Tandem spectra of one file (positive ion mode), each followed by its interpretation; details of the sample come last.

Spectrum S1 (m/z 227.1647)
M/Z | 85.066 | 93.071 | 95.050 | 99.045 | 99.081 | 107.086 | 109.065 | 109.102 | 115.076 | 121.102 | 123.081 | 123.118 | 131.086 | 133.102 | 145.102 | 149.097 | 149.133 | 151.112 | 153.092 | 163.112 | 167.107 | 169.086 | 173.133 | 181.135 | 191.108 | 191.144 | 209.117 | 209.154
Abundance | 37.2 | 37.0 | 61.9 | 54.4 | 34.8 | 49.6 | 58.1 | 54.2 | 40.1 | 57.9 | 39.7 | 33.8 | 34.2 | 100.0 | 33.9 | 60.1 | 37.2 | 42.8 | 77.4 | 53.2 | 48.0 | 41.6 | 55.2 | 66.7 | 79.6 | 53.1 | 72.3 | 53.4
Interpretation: Losses from the precursor: H2O to 209.154, 2 H2O to 191.144, 3 H2O to 173.133. Fragments with one fitting formula: 121.102 C9H13+, 109.065 C7H9O+, 95.050 C6H7O+. No formula scored well. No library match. Retention time: 722 s.

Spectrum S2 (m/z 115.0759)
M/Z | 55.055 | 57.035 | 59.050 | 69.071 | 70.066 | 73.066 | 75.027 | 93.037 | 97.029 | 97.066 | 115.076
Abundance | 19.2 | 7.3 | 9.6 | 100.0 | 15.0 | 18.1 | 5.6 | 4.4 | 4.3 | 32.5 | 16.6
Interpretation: Losses from the precursor: H2O to 97.066, C2H2O to 73.066, CH2O2 to 69.071, C2H4O2 to 55.055. Fragments with one fitting formula: 97.066 C6H9O+, 73.066 C4H9O+, 69.071 C5H9+. No formula scored well. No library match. Retention time: 711 s.

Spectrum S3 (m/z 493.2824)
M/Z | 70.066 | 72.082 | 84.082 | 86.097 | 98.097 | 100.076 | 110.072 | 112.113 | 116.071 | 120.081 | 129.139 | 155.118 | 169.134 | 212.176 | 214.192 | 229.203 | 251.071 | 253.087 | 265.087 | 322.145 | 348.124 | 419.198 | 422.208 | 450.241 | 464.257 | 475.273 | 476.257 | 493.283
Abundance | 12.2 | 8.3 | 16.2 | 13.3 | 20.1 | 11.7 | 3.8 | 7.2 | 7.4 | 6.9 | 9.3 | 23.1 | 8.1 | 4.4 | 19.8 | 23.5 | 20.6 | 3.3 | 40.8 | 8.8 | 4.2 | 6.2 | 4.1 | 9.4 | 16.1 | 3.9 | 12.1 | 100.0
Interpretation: Losses from the precursor: NH3 to 476.257. Main product ions: 265.087 C17H13O3+, 229.203 C11H25N4O+, 155.118 C8H15N2O+. [M+H]+ of C28H36N4O4; a weak lead is O=C1C2c3cc(ccc3OC2c2ccc(O)cc2)C2CC(O)=NCCCN1CCCCNCCCN2 or something close to it. Confidence 0.51. Retention time: 700 s.
Ranked candidates for C28H36N4O4 [M+H]+: O=C1C2c3cc(ccc3OC2c2ccc(O)cc2)C2CC(O)=NCCCN1CCCCNCCCN2 (35%); O=C1CC2NCCCNCCCCN(CCCN1)C(=O)C=Cc1ccc(O)c(c1)Oc1ccc2cc1 (12%); O=C1CC2NCCCNCCCCN(CCCN1)C(=O)C1c3c(cccc32)OC1c1ccc(O)cc1 (11%); O=C1CC2NCCCCNCCCN(CCCN1)C(=O)C1c3cc2ccc3OC1c1ccc(O)cc1 (6%); other (36%)

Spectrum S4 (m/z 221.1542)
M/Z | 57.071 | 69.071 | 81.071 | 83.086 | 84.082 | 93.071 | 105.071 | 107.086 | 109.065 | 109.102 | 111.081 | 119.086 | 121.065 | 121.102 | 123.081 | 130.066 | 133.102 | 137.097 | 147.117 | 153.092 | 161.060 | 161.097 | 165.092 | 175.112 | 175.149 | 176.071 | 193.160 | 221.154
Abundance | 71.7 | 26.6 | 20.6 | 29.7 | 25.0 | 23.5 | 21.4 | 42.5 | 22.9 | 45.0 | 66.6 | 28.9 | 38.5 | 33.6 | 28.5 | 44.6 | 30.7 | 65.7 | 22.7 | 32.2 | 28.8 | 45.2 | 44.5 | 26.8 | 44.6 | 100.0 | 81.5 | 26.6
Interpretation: The ion at 111.081 would be the monomer if this is a proton-bound dimer. Losses from the precursor: CO to 193.160, CH2O2 to 175.149, C4H8 to 165.092, C5H8 to 153.092. Fragments with one fitting formula: 137.097 C9H13O+, 111.081 C7H11O+, 109.102 C8H13+. No formula scored well. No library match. Retention time: 705 s.

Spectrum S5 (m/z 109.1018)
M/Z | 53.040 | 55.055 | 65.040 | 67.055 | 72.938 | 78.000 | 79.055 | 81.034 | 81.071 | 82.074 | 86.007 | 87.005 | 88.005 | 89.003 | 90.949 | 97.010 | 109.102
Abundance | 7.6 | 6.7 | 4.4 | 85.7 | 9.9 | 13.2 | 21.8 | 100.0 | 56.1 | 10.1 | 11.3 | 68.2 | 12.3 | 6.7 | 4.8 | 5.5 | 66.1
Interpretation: Losses from the precursor: C2H4 to 81.071, C3H6 to 67.055. The ion is C8H13+. May be an in-source fragment. Retention time: 700 s.

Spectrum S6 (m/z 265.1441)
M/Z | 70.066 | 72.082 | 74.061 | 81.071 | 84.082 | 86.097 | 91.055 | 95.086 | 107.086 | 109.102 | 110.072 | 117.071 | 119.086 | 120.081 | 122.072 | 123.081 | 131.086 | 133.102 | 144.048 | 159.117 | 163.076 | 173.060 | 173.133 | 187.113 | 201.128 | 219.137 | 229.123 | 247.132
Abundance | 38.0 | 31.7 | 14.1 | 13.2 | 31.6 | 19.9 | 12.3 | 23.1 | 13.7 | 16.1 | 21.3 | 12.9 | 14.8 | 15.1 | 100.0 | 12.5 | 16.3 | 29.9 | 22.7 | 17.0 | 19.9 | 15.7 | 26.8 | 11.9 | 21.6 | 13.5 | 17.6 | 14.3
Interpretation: Losses from the precursor: 2 H2O to 229.123, CH2O2 + H2O to 201.128, C5H8O4 to 133.102, C6H10O4 to 119.086. Fragments with one fitting formula: 122.072 C6H8N3+, 72.082 C4H10N+, 70.066 C4H8N+. Commonly read as 70.066 (proline immonium), though other structures fit. No formula scored well. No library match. Retention time: 708 s.

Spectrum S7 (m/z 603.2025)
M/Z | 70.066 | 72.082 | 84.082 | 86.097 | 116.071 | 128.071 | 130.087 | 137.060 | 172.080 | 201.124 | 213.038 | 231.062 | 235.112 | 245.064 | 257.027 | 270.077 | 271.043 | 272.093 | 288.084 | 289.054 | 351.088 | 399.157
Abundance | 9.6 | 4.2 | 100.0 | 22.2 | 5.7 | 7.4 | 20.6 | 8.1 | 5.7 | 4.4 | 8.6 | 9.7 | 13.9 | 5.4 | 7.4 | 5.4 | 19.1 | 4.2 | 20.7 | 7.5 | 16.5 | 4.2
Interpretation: Fragments with one fitting formula: 130.087 C6H12NO2+, 86.097 C5H12N+, 84.082 C5H10N+. Commonly read as 86.097 (leucine or isoleucine immonium), 84.082 (lysine or pipecolate immonium), though other structures fit. No formula scored well. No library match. Retention time: 708 s.

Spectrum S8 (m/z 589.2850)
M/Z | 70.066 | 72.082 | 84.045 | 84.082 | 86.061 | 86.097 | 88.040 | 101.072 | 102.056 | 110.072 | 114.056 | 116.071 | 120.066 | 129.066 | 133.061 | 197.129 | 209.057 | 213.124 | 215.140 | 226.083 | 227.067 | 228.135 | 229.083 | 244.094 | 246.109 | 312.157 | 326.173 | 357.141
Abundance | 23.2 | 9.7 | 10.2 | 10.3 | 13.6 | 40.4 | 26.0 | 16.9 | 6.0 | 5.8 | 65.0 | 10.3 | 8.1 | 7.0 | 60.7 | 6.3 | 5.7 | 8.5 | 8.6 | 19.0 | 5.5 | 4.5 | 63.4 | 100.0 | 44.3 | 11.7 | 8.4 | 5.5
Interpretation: Fragments with one fitting formula: 114.056 C5H8NO2+, 88.040 C3H6NO2+, 86.097 C5H12N+. No formula scored well. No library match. Retention time: 681 s.

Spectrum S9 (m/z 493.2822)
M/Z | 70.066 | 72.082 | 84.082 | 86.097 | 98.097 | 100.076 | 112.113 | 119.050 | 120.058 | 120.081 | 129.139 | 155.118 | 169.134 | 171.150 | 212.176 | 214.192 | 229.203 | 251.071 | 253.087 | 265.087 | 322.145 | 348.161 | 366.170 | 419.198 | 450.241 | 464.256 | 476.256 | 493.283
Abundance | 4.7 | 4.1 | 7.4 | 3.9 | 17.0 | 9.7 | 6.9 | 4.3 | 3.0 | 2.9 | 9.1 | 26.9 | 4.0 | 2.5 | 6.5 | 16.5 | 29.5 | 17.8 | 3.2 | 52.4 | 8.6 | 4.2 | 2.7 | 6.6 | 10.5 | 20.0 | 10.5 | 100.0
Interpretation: Losses from the precursor: NH3 to 476.256. [M+H]+ of C28H36N4O4; a weak lead is O=C1C2c3cc(ccc3OC2c2ccc(O)cc2)C2CC(O)=NCCCN1CCCCNCCCN2 or something close to it. Confidence 0.52. Retention time: 684 s.
Ranked candidates for C28H36N4O4 [M+H]+: O=C1C2c3cc(ccc3OC2c2ccc(O)cc2)C2CC(O)=NCCCN1CCCCNCCCN2 (35%); O=C1CC2NCCCNCCCCN(CCCN1)C(=O)C=Cc1ccc(O)c(c1)Oc1ccc2cc1 (12%); O=C1CC2NCCCNCCCCN(CCCN1)C(=O)C1c3c(cccc32)OC1c1ccc(O)cc1 (11%); O=C1CC2NCCCCNCCCN(CCCN1)C(=O)C1c3cc2ccc3OC1c1ccc(O)cc1 (6%); other (36%)

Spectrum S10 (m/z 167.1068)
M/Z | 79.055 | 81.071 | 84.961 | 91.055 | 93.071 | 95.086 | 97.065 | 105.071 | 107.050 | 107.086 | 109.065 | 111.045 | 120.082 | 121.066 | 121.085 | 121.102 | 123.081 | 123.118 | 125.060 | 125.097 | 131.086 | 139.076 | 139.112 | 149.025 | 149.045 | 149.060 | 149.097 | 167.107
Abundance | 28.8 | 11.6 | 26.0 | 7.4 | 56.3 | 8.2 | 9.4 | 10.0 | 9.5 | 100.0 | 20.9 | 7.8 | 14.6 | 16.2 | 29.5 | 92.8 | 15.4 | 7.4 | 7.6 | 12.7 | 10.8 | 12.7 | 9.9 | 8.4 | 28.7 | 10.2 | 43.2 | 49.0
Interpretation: Losses from the precursor: H2O to 149.097, CH2O2 to 121.102, C2H6O to 121.066, C2H4O2 to 107.086. Ranked ion formulas (unconfirmed): C10H15O2+ (77% of fragment height). Under C10H15O2+: assigned ions: 121.102 C9H13+, 107.086 C8H11+. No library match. Retention time: 716 s.

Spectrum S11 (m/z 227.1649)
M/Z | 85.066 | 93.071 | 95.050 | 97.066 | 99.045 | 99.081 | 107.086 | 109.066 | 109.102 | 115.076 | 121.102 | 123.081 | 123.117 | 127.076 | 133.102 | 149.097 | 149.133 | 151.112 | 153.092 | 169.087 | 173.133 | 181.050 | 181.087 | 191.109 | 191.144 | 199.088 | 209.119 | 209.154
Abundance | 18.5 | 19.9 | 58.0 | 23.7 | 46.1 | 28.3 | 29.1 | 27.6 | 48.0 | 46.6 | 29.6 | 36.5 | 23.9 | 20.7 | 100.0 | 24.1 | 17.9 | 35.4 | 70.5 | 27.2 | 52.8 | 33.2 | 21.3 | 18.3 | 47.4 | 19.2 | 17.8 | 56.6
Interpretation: Losses from the precursor: H2O to 209.154, 2 H2O to 191.144, 3 H2O to 173.133. Fragments with one fitting formula: 115.076 C6H11O2+, 109.102 C8H13+, 95.050 C6H7O+. No formula scored well. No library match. Retention time: 704 s.

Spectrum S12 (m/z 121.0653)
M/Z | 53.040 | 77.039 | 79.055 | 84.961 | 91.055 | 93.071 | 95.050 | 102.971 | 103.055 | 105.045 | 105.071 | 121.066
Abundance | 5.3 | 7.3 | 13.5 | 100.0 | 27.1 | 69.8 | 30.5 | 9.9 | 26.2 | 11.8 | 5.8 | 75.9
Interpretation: Losses from the precursor: H2O to 103.055, CO to 93.071, CH2O to 91.055, C2H2O to 79.055. Main product ions: 95.050 C6H7O+, 93.071 C7H9+, 91.055 C7H7+. The ion is C8H9O+. Confidence 1.00. Retention time: 702 s.

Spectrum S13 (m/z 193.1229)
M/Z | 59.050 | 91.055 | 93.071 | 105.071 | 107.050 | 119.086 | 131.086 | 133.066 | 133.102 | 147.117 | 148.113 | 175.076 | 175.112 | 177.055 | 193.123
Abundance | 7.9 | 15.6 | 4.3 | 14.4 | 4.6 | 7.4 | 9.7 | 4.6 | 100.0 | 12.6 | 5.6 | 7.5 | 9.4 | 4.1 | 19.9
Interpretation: Losses from the precursor: CH2O2 to 147.117, C2H4O2 to 133.102. Fragment formulas: 133.102 C10H13+, 105.071 C8H9+, 91.055 C7H7+. [M+H-H2O]+ of C12H18O3; probably Jasmonic acid, CCC=CCC1C(=O)CCC1CC(=O)O or a near isomer. Confidence 0.78. Retention time: 699 s.
Ranked candidates for C12H18O3 [M+H-H2O]+: Jasmonic acid, CCC=CCC1C(=O)CCC1CC(=O)O (22%); other (78%)

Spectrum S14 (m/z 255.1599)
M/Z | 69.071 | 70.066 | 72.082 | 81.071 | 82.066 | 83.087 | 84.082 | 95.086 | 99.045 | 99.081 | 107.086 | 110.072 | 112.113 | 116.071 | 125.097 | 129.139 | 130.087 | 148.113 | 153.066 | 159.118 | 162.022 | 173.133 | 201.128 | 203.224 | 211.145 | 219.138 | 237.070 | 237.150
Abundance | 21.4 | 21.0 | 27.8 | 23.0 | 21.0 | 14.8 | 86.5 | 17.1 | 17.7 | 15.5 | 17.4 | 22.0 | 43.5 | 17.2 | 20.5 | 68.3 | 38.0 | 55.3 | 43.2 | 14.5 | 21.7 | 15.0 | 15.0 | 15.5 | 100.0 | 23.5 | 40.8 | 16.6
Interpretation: Losses from the precursor: H2O to 237.150, 2 H2O to 219.138, 3 H2O to 201.128. Fragments with one fitting formula: 148.113 C10H14N+, 129.139 C7H17N2+, 84.082 C5H10N+. Commonly read as 84.082 (lysine or pipecolate immonium), though other structures fit. No formula scored well. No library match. Retention time: 683 s.

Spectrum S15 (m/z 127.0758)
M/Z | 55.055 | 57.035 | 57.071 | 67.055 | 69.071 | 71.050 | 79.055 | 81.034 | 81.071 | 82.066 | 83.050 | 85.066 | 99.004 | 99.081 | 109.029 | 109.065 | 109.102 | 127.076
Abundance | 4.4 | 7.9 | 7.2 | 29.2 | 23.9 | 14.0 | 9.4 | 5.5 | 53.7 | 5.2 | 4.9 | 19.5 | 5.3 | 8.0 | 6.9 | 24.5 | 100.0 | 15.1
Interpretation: Losses from the precursor: H2O to 109.065, C2H2O to 85.066, CH2O2 to 81.071, C2H4O2 to 67.055. Likely formula C7H10O2 ([M+H]+, ion C7H11O2+). Confidence 0.89. Retention time: 710 s.

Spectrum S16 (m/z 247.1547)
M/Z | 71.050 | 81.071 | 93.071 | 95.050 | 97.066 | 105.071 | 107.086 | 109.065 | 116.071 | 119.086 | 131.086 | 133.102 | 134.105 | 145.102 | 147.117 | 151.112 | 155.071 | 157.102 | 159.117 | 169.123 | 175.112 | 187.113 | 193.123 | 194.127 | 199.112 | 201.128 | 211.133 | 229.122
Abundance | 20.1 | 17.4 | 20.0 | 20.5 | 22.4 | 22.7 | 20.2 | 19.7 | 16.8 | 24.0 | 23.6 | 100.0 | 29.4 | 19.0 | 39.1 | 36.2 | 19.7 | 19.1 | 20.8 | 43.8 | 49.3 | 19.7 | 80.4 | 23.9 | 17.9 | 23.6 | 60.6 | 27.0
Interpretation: Losses from the precursor: 2 H2O to 211.133, 3 H2O to 193.123. Fragments with one fitting formula: 97.066 C6H9O+, 81.071 C6H9+, 71.050 C4H7O+. No formula scored well. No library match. Retention time: 710 s.

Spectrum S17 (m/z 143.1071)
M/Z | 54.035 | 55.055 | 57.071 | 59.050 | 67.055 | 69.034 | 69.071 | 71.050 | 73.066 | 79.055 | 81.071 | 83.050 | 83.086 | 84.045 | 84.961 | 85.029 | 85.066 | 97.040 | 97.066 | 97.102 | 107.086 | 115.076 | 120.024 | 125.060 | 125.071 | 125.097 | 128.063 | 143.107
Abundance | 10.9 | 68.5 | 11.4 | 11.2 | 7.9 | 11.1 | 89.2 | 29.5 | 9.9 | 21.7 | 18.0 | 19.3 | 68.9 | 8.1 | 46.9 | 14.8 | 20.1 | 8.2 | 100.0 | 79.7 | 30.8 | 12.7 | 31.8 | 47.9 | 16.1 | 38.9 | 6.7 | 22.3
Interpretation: Losses from the precursor: H2O to 125.097, CH2O2 to 97.102, C2H6O to 97.066, C2H4O2 to 83.086. Peaks explained: 97.102 C7H13+, 97.066 C6H9O+, 83.086 C6H11+, 69.071 C5H9+. Likely formula C8H14O2 ([M+H]+, ion C8H15O2+). Confidence 0.83. Retention time: 703 s.

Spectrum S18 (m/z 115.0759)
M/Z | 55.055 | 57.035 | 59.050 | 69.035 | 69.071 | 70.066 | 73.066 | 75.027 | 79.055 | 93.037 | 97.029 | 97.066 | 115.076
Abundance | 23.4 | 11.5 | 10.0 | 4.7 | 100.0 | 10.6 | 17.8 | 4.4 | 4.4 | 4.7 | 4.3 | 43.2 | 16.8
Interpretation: Losses from the precursor: H2O to 97.066, C2H2O to 73.066, CH2O2 to 69.071, C2H4O2 to 55.055. Fragments with one fitting formula: 97.066 C6H9O+, 73.066 C4H9O+, 69.071 C5H9+. No formula scored well. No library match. Retention time: 679 s.

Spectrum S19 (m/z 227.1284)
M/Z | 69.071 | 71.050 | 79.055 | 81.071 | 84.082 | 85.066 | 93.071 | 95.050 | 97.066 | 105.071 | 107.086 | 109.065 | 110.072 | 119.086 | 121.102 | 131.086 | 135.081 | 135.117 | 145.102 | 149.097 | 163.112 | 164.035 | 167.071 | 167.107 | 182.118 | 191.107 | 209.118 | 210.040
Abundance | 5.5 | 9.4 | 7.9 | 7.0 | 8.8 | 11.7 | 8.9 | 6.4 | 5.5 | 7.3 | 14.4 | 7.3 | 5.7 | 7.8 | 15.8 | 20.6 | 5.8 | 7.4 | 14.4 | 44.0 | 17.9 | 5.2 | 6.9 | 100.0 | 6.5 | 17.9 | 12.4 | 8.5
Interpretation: Losses from the precursor: H2O to 209.118, 2 H2O to 191.107, C2H4O2 to 167.107, CH2O2 + H2O to 163.112. Peaks explained: 191.107 C12H15O2+, 167.107 C10H15O2+, 163.112 C11H15O+, 149.097 C10H13O+, 131.086 C10H11+, 121.102 C9H13+. [M+H]+ of C12H18O4; probably 12-hydroxyjasmonic acid, O=C(O)CC1CCC(=O)C1CC=CCCO or a near isomer. Likely class: Fatty Acyls. Confidence 0.79. Retention time: 678 s.
Ranked candidates for C12H18O4 [M+H]+: 12-hydroxyjasmonic acid, O=C(O)CC1CCC(=O)C1CC=CCCO (42%); 5-[2-(5-acetyloxolan-2-yl)ethyl]oxolan-2-one, CC(=O)C1CCC(CCC2CCC(=O)O2)O1 (3%); other (55%)

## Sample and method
Source given for the study: C57BL/6
Mass spectrometer: Q-Exactive
Study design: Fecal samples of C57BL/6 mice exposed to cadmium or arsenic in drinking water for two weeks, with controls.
Method: nanoLC Q-Exactive positive DDA
Data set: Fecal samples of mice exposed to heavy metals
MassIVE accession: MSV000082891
